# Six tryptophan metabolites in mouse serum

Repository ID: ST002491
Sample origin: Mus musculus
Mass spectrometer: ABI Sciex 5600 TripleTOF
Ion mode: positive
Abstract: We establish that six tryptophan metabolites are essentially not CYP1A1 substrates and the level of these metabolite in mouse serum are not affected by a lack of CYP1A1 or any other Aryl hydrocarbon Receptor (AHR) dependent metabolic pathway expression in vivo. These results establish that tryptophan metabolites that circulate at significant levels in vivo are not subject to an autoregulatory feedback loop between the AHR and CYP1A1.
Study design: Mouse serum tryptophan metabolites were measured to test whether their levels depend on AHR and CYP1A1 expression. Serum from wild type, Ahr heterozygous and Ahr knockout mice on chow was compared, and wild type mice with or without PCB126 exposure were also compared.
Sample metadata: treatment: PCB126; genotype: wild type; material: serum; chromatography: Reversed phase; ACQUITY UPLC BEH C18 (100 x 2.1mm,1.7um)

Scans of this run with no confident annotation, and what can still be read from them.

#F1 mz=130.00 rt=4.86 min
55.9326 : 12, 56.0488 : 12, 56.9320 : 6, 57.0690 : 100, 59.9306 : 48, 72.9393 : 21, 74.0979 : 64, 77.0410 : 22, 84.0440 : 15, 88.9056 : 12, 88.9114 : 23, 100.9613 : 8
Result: Likely inorganic or metal-containing ion. This scan alone may not settle the call. Estimated probability 0.78.

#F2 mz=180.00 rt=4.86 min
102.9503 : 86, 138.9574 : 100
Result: Likely inorganic or metal-containing ion. This scan alone may not settle the call. Estimated probability 0.78.

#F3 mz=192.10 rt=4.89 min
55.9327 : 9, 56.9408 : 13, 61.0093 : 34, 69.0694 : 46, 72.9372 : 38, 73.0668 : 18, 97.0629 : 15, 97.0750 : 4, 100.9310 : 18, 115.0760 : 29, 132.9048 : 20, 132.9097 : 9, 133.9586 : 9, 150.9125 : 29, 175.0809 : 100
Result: Likely inorganic or metal-containing ion. This scan alone may not settle the call. Estimated probability 0.78.
